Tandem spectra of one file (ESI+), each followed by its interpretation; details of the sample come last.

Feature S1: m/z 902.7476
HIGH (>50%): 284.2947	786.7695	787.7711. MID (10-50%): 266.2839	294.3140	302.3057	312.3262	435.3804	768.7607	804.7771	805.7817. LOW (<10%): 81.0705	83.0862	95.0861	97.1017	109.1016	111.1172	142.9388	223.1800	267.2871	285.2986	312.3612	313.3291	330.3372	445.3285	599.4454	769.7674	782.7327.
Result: By mass alone: 97.1017 C7H13+, 95.0861 C7H11+, 83.0862 C6H11+, 81.0705 C6H9+. Retention time: 22.8 min.

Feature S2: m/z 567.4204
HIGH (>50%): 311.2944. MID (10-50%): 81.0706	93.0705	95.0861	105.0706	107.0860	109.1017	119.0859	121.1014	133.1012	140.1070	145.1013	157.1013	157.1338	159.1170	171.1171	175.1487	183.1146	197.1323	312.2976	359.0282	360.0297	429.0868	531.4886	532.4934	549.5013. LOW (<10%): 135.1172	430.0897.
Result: Best ion formula, uncertain: C40H55O2+. Estimated probability 0.64. Retention time: 22.9 min.
Ranked candidates for C40H54O2 [M+H]+: Eschscholtzxanthin, CC(C=CC=CC(C)=CC=CC(C)=CC=C1C(C)=CC(O)CC1(C)C)=CC=CC(C)=CC=C1C(C)=CC(O)CC1(C)C, p=0.11; not listed, p=0.89

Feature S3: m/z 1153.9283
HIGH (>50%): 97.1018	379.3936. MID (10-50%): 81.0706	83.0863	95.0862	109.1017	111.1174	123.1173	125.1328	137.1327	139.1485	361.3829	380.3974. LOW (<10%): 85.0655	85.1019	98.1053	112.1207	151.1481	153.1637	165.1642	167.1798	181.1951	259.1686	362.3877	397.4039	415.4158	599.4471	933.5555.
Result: Best ion formula, uncertain: C64H129O16+. Estimated probability 0.54. Retention time: 22.9 min.
Ranked candidates for C32H64O8 [2M+H]+: CC(O)CCCCCCCCCCCCCCCCCCCCCC(O)CCOC1OC(CO)C(O)C(O)C1O, p=0.30; not listed, p=0.70

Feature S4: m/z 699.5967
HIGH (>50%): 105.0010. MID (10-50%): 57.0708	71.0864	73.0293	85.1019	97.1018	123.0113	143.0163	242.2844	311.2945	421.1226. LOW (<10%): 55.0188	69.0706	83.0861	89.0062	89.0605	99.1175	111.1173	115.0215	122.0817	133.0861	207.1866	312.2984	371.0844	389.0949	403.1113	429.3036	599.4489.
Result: Likely formula C42H82O5S ([M+H]+, ion C42H83O5S+). Estimated probability 0.83. Retention time: 22.9 min.
Ranked candidates for C42H82O5S [M+H]+: octadecyl 3-(3-octadecoxy-3-oxopropyl)sulfinylpropanoate, CCCCCCCCCCCCCCCCCCOC(=O)CCS(=O)CCC(=O)OCCCCCCCCCCCCCCCCCC, p=0.30; CC(C)CCCCCCCCCCCCCCCOC(=O)CC[S+]([O-])CCC(=O)OCCCCCCCCCCCCCCCC(C)C (in silico), p=0.03; not listed, p=0.67

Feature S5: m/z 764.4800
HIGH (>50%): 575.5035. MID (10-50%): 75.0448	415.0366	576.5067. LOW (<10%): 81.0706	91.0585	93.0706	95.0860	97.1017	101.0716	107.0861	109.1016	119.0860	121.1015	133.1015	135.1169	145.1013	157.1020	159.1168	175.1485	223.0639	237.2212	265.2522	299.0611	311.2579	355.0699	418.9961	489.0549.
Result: Best ion formula, uncertain: C38H70NO14+. Estimated probability 0.62. Retention time: 22.9 min.

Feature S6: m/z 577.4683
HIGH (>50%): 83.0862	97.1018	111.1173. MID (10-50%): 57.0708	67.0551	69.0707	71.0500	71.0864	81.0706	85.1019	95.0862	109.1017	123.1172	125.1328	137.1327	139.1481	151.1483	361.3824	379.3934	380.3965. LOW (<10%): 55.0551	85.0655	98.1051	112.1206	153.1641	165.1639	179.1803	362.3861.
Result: Likely CC(O)CCCCCCCCCCCCCCCCCCCCCC(O)CCOC1OC(CO)C(O)C(O)C1O or a close isomer (C32H64O8, [M+H]+). Estimated probability 0.88. Retention time: 23.0 min.
Ranked candidates for C32H64O8 [M+H]+: CC(O)CCCCCCCCCCCCCCCCCCCCCC(O)CCOC1OC(CO)C(O)C(O)C1O, p=0.39; not listed, p=0.61

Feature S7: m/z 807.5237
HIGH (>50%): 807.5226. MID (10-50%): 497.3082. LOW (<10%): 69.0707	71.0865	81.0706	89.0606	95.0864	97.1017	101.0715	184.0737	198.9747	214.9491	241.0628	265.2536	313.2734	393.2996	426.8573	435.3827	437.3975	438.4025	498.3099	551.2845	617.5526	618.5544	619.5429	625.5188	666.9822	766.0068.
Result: By mass alone: 101.0715 C4H9N2O+, 97.1017 C7H13+, 95.0864 C7H11+, 89.0606 C4H9O2+, 81.0706 C6H9+, 71.0865 C5H11+, 69.0707 C5H9+. Retention time: 23.0 min.

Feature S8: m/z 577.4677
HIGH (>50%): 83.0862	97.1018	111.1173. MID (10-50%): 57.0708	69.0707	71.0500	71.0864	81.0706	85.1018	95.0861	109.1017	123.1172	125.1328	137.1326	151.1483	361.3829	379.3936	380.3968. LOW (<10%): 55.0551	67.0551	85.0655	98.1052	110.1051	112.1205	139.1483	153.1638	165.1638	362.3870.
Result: Likely CC(O)CCCCCCCCCCCCCCCCCCCCCC(O)CCOC1OC(CO)C(O)C(O)C1O or a close isomer (C32H64O8, [M+H]+). Estimated probability 0.88. Retention time: 22.8 min.
Ranked candidates for C32H64O8 [M+H]+: CC(O)CCCCCCCCCCCCCCCCCCCCCC(O)CCOC1OC(CO)C(O)C(O)C1O, p=0.39; not listed, p=0.61

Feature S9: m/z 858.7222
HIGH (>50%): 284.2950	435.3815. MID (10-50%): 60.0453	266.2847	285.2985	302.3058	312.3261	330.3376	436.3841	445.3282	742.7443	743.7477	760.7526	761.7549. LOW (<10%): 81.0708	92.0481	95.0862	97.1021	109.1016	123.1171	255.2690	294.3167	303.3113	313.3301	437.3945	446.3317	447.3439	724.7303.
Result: By mass alone: 97.1021 C7H13+, 95.0862 C7H11+, 60.0453 C2H6NO+. Retention time: 22.8 min.

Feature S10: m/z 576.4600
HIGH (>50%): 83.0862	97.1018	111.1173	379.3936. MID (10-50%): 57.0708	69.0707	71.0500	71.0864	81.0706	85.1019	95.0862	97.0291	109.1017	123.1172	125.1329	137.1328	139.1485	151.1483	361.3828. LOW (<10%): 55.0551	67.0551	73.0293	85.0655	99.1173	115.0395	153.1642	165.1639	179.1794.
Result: By mass alone: 125.1329 C9H17+, 123.1172 C9H15+, 111.1173 C8H15+, 109.1017 C8H13+, 97.1018 C7H13+, 95.0862 C7H11+, 83.0862 C6H11+, 81.0706 C6H9+. Candidate ion formulas, none certain: C35H62NO5+ (score 0.36, explains 100%). Retention time: 22.9 min.

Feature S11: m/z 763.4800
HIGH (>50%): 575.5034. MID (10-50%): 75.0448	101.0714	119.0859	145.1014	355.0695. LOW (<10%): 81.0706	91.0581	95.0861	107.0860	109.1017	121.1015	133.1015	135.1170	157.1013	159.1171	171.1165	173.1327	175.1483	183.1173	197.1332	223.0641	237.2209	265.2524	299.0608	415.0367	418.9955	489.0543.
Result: By mass alone: 145.1014 C11H13+, 135.1170 C10H15+, 121.1015 C9H13+, 119.0859 C9H11+, 101.0714 C4H9N2O+, 95.0861 C7H11+, 81.0706 C6H9+, 75.0448 C3H7O2+. Retention time: 22.9 min.

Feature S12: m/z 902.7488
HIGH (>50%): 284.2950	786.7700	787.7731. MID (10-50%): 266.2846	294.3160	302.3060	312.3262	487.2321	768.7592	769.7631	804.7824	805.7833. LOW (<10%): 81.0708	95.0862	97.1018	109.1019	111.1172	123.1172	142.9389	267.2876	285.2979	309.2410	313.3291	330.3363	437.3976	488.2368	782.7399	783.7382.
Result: By mass alone: 111.1172 C8H15+, 109.1019 C8H13+, 97.1018 C7H13+, 95.0862 C7H11+, 81.0708 C6H9+. Retention time: 22.9 min.

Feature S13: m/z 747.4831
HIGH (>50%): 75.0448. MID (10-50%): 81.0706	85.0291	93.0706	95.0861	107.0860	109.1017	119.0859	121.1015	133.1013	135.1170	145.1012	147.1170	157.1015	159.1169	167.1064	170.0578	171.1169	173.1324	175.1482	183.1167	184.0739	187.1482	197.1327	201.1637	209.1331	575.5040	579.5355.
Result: Best ion formula, uncertain: C46H67O8+. Estimated probability 0.59. Retention time: 22.8 min.

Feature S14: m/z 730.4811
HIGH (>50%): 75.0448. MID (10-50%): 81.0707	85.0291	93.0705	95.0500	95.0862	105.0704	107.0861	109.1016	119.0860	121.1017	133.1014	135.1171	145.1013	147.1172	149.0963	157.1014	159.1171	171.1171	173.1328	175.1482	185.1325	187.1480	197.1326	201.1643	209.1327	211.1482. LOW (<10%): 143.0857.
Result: By mass alone: 157.1014 C12H13+, 145.1013 C11H13+, 133.1014 C10H13+, 121.1017 C9H13+, 119.0860 C9H11+, 107.0861 C8H11+, 81.0707 C6H9+, 75.0448 C3H7O2+. Candidate ion formulas, none certain: C42H69NO7P+ (score 0.38, explains 100%). Retention time: 23.0 min.

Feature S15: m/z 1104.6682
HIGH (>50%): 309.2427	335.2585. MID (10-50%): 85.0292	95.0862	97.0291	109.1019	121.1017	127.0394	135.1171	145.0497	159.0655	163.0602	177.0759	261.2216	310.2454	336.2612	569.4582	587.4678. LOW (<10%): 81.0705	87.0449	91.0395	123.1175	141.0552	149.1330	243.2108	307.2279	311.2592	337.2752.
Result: By mass alone: 135.1171 C10H15+, 123.1175 C9H15+, 121.1017 C9H13+, 109.1019 C8H13+, 97.0291 C5H5O2+, 95.0862 C7H11+, 85.0292 C4H5O2+, 81.0705 C6H9+. Retention time: 22.9 min.

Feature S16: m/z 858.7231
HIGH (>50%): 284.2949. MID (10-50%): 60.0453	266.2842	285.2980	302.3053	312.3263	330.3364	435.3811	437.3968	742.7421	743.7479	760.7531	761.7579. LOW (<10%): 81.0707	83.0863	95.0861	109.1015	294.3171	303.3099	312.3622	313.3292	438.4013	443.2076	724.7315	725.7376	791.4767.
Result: By mass alone: 95.0861 C7H11+, 60.0453 C2H6NO+. Retention time: 23.0 min.

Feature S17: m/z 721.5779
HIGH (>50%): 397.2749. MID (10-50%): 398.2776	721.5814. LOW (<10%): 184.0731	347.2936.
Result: Likely formula C42H82O5S ([M+Na]+, ion C42H82NaO5S+). This ion alone may not settle the call. Estimated probability 0.81. Retention time: 22.9 min.

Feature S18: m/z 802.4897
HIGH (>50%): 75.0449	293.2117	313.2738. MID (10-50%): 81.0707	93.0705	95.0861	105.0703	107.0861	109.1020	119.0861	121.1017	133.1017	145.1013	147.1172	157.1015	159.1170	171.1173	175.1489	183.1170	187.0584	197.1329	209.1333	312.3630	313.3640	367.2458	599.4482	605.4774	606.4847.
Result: By mass alone: 157.1015 C12H13+, 145.1013 C11H13+, 133.1017 C10H13+, 119.0861 C9H11+, 107.0861 C8H11+, 95.0861 C7H11+, 93.0705 C7H9+, 75.0449 C3H7O2+. Retention time: 22.9 min.

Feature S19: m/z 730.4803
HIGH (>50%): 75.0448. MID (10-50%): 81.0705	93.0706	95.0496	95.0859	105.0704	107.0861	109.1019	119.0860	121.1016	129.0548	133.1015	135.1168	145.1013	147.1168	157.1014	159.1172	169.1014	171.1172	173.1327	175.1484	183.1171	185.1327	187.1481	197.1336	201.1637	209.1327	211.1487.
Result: By mass alone: 159.1172 C12H15+, 157.1014 C12H13+, 145.1013 C11H13+, 135.1168 C10H15+, 133.1015 C10H13+, 119.0860 C9H11+, 81.0705 C6H9+, 75.0448 C3H7O2+. Candidate ion formulas, none certain: C42H69NO7P+ (score 0.22, explains 100%). Retention time: 22.9 min.

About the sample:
Sample origin: Nostoc punctiforme
Mass spectrometer: Q Exactive
Preparation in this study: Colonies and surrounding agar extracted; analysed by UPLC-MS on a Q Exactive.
Strain: ATCC 29133 (PCC 73102)
Genotype: wild type
Extract: colony and surrounding agar
Study: Nostoc punctiforme ATCC 29133
Repository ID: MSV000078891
